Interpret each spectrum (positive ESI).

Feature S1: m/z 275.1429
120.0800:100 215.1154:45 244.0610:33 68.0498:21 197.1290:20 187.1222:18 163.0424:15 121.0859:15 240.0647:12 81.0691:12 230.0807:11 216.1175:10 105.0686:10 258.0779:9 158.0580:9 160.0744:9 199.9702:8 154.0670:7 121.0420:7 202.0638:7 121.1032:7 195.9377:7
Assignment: Tentative composition C15H19N2O3+. A better scan would help confirm this. (p = 0.72). Retention 205 s.
Assigned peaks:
- 68.0498 C4H6N+
- 81.0691 C6H9+
- 105.0686 C8H9+
- 120.0800 C8H10N+
- 160.0744 C10H10NO+
- 187.1222 C12H15N2+ (C3H4O3 lost)
- 230.0807 C13H12NO3+ (C2H7N lost)

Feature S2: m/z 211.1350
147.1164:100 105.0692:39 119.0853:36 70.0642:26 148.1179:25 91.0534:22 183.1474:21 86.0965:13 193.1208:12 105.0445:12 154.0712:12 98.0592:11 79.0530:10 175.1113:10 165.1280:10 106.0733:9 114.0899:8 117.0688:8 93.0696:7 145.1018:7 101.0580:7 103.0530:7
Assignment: Precursor loses CH2O2 + H2O to 147.1164. Small ions: 165.1280 C11H17O+, 145.1018 C11H13+. Retention 232 s.

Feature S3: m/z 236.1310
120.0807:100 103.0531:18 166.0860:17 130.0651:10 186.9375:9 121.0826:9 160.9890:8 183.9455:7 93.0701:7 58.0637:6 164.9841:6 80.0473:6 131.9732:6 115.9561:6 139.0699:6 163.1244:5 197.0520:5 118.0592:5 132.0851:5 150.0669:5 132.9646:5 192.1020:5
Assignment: [M+H]+ of C13H17NO3; a weak lead is Phe-C4:0, CCCC(=O)NC(Cc1ccccc1)C(=O)O or something close to it. Likely class: Carboxylic acids and derivatives. (p = 0.70). Retention 213 s.
Candidates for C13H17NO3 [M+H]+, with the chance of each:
- Phe-C4:0, CCCC(=O)NC(Cc1ccccc1)C(=O)O: 0.43
- 2-(2-methylpropanoylamino)-3-phenylpropanoic acid, CC(C)C(=O)NC(Cc1ccccc1)C(=O)O: 0.06
- something else: 0.51
Assigned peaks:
- 93.0701 C7H9+
- 103.0531 C8H7+
- 120.0807 C8H10N+
- 130.0651 C9H8N+
- 166.0860 C9H12NO2+ (C4H6O lost)
- 192.1020 C11H14NO2+ (C2H4O lost)

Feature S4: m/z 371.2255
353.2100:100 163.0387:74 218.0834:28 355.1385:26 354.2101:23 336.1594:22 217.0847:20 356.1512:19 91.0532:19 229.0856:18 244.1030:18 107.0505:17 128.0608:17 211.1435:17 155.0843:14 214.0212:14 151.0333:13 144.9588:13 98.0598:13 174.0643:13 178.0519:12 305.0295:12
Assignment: Composition C23H31O4+; not identified further. Some main peaks are unassigned, so the spectrum may be mixed. Retention 262 s.

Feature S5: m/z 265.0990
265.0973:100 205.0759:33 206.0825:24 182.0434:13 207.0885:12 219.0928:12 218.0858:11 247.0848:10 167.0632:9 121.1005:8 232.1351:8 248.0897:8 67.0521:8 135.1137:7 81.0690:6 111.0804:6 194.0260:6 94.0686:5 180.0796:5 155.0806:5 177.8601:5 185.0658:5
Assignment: Tentative composition C16H13N2O2+. Retention 197 s.

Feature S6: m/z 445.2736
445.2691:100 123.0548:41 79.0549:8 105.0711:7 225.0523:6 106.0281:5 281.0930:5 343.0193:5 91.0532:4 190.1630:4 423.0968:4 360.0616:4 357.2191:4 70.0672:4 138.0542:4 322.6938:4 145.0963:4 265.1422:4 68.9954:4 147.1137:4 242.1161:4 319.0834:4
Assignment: Small ions: 145.0963 C6H13N2O2+, 79.0549 C6H7+. Retention 283 s.

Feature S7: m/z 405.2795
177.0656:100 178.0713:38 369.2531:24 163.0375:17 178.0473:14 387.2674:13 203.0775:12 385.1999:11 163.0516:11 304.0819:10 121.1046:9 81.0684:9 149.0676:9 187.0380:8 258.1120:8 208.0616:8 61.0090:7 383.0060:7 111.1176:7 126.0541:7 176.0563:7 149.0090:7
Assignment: Tentative composition C23H37N2O4+. (p = 0.63). Retention 258 s.
Assigned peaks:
- 111.1176 C8H15+
- 126.0541 C6H8NO2+
- 163.0375 C9H7O3+
- 177.0656 C9H9N2O2+
- 187.0380 C11H7O3+
- 369.2531 C23H33N2O2+ (2 H2O lost)

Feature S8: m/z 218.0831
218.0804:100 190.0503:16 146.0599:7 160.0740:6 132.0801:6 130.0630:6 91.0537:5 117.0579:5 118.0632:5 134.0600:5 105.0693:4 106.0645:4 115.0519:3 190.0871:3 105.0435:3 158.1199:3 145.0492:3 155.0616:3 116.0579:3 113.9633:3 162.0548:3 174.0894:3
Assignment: Composition C12H12NO3+; not identified further. Retention 196 s.

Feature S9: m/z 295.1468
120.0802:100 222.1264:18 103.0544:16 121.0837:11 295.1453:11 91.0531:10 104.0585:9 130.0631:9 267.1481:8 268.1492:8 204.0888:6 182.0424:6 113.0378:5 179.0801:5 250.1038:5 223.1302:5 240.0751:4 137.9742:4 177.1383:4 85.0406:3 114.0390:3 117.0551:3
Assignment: C18H19N2O2+; most likely C18H18N2O2 as [M+H]+. No structure assigned. (p = 0.84). Retention 267 s.
Assigned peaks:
- 91.0531 C7H7+
- 103.0544 C8H7+
- 113.0378 C9H5+
- 120.0802 C8H10N+
- 179.0801 C9H11N2O2+
- 222.1264 C16H16N+ (C2H3NO2 lost)
- 267.1481 C17H19N2O+ (CO lost)
- 295.1453 precursor

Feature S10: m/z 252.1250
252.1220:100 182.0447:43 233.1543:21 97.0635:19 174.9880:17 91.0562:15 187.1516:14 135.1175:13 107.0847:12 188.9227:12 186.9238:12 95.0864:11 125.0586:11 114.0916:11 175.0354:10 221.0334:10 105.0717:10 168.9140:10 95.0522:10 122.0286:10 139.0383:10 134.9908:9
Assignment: Tentative composition C13H18NO4+. Retention 202 s.

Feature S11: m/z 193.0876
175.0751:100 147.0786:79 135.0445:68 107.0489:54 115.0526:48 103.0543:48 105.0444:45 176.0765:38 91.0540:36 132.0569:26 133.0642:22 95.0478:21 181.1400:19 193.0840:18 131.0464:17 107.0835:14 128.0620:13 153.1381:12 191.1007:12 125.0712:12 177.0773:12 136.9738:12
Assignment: Composition C11H13O3+; not identified further. Retention 221 s.

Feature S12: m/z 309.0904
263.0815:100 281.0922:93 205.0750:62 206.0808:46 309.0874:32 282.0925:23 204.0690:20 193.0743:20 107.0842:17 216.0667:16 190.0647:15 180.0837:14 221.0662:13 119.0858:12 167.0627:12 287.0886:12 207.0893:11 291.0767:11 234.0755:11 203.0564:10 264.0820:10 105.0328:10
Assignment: [M+H]+ of C17H12N2O4; best candidate, uncertain: Flazin, O=C(O)c1cc2c([nH]c3ccccc32)c(-c2ccc(CO)o2)n1. (p = 0.66). Retention 277 s.
Candidates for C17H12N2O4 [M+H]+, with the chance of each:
- Flazin, O=C(O)c1cc2c([nH]c3ccccc32)c(-c2ccc(CO)o2)n1: 0.66
- something else: 0.34
Assigned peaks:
- 105.0328 C7H5O+
- 190.0647 C14H8N+
- 193.0743 C13H9N2+
- 203.0564 C11H9NO3+•
- 204.0690 C14H8N2+•
- 205.0750 C14H9N2+
- 216.0667 C15H8N2+•
- 263.0815 C16H11N2O2+ (CH2O2 lost)
- 281.0922 C16H13N2O3+ (CO lost)
- 291.0767 C17H11N2O3+ (H2O lost)
- 309.0874 precursor

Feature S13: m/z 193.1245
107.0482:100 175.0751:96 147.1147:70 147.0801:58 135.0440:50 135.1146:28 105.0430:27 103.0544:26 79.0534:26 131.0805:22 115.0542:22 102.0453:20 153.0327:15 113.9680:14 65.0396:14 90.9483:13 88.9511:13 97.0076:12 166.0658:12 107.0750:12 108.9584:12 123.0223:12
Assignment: C12H17O2+; most likely C12H16O2 as [M+H]+. No structure assigned. Some main peaks are unassigned, so the spectrum may be mixed. Retention 230 s.

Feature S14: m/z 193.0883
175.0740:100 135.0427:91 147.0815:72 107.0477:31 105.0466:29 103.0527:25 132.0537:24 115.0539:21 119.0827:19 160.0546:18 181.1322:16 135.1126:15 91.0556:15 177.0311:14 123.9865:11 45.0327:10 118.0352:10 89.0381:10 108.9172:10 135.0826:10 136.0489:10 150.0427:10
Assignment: C11H13O3+; most likely C11H12O3 as [M+H]+. No structure assigned. Retention 223 s.

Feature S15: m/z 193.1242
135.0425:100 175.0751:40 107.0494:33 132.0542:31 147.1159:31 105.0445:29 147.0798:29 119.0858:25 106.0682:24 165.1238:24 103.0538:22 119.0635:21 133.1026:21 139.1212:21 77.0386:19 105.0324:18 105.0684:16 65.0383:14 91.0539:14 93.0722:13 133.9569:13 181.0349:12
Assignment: C12H17O2+; most likely C12H16O2 as [M+H]+. No structure assigned. Some main peaks are unassigned, so the spectrum may be mixed. Retention 231 s.

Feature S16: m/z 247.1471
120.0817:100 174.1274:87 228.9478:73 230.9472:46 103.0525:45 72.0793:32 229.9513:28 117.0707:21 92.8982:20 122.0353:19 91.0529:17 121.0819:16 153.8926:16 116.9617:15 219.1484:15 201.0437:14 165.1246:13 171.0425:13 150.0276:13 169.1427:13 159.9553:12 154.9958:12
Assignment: Tentative composition C14H19N2O2+. Some main peaks are unassigned, so the spectrum may be mixed. Retention 210 s.

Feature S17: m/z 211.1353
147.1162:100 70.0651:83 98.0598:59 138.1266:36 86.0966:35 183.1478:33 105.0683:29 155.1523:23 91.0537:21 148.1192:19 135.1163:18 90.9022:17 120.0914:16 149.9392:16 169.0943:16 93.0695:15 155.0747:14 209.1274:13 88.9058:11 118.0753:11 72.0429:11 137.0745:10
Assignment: Precursor loses CH2O2 + H2O to 147.1162. Retention 229 s.

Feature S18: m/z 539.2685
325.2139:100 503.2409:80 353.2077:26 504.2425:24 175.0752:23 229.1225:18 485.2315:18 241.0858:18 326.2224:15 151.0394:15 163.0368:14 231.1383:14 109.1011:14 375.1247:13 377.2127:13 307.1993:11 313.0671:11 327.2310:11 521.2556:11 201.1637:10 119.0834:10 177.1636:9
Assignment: Tentative composition C31H39O8+. (p = 0.60). Retention 279 s.
Assigned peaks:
- 109.1011 C8H13+
- 151.0394 C8H7O3+
- 175.0752 C11H11O2+
- 177.1636 C13H21+
- 201.1637 C15H21+
- 229.1225 C15H17O2+
- 231.1383 C15H19O2+
- 241.0858 C15H13O3+
- 325.2139 C22H29O2+
- 326.2224 C22H30O2+•
- 327.2310 C22H31O2+
- 377.2127 C25H29O3+
- 485.2315 C31H33O5+ (3 H2O lost)
- 503.2409 C31H35O6+ (2 H2O lost)
- 521.2556 C31H37O7+ (H2O lost)

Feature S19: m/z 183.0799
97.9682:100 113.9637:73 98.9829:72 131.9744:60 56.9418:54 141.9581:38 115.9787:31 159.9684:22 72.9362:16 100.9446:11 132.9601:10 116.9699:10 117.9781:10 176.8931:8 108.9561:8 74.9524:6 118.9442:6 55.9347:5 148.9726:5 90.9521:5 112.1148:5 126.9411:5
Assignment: Tentative composition C6H16O4P+. This spectrum alone may not be enough to confirm it. Some main peaks are unassigned, so the spectrum may be mixed. Retention 209 s.

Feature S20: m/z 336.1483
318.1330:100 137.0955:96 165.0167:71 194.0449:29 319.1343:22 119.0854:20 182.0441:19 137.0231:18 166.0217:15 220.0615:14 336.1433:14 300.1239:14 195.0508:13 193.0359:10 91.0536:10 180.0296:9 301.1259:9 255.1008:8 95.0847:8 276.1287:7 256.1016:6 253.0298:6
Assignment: Tentative composition C17H22NO6+. (p = 0.85). Retention 210 s.
Assigned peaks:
- 91.0536 C7H7+
- 95.0847 C7H11+
- 119.0854 C9H11+
- 137.0231 C7H5O3+
- 137.0955 C9H13O+
- 180.0296 C8H6NO4+
- 182.0441 C8H8NO4+
- 193.0359 C9H7NO4+•
- 194.0449 C9H8NO4+
- 220.0615 C11H10NO4+
- 255.1008 C16H15O3+ (CH7NO3 lost)
- 300.1239 C17H18NO4+ (2 H2O lost)
- 318.1330 C17H20NO5+ (H2O lost)
- 336.1433 precursor

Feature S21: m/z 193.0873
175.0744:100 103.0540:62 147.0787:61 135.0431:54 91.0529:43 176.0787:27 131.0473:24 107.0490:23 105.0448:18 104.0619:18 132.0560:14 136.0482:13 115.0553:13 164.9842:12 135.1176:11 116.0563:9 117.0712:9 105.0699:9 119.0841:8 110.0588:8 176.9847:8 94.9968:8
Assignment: C11H13O3+; most likely C11H12O3 as [M+H]+. No structure assigned. (p = 0.84). Retention 222 s.
Assigned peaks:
- 91.0529 C7H7+
- 103.0540 C8H7+ (C3H6O3 lost)
- 104.0619 C8H8+•
- 105.0699 C8H9+ (C3H4O3 lost)
- 107.0490 C7H7O+ (C4H6O2 lost)
- 132.0560 C9H8O+•
- 135.0431 C8H7O2+ (C3H6O lost)
- 175.0744 C11H11O2+ (H2O lost)

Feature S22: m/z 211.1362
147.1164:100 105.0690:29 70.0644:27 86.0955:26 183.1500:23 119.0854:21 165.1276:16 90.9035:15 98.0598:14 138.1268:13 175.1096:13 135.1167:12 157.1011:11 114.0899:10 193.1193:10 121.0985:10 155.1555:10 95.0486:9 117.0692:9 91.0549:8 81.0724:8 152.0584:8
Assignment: Precursor loses CH2O2 to 165.1276, 3 H2O to 157.1011. Small ions: 157.1011 C12H13+, 138.1268 C9H16N+. Retention 238 s.

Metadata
Organism or sample type: Stachybotrys
Instrument: Xevo G2 Q-Tof
Title: Stachybotrys at
